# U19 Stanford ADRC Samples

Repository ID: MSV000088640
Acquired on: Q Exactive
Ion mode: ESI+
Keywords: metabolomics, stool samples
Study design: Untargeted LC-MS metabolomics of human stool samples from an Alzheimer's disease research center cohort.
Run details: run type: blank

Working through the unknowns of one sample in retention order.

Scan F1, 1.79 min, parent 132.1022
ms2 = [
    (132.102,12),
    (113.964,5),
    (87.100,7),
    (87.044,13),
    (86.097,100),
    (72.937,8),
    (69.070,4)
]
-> Tentatively Isoleucine, CCC(C)C(N)C(=O)O or a related isomer (C6H13NO2, [M+H]+). Class: Carboxylic acids and derivatives.
Fragment ions: 69.070: C5H9+; 86.097: C5H12N+; 87.044: C4H7O2+; 132.102: C6H14NO2+ (precursor)
Ranked candidates for C6H13NO2 [M+H]+: Isoleucine, CCC(C)C(N)C(=O)O, p=0.59; Leucine, CC(C)CC(N)C(=O)O, p=0.06; none of these, p=0.35

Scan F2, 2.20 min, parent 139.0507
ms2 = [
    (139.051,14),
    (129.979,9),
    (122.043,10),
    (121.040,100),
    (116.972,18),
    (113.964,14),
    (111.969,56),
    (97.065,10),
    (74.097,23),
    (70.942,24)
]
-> C6H7N2O2+; most likely C6H6N2O2 as [M+H]+. No structure assigned. Some main peaks are unassigned, so the spectrum may be mixed.

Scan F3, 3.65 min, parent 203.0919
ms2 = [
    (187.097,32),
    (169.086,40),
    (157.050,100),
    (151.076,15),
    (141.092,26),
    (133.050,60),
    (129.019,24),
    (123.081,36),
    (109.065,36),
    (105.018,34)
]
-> Tentative composition C9H15O5+.
Fragment ions: 105.018: C3H5O4+; 109.065: C7H9O+; 123.081: C8H11O+; 129.019: C5H5O4+; 133.050: C5H9O4+; 141.092: C8H13O2+; 157.050: C7H9O4+

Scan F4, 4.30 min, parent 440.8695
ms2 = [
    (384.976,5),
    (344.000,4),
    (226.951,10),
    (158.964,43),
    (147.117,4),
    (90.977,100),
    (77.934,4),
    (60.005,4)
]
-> Reads as inorganic or metal-containing ion.

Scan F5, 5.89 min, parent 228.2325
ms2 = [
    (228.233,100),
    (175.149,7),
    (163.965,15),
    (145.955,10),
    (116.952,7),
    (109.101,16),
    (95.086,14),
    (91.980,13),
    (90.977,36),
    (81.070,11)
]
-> Tentative composition C14H30NO+.
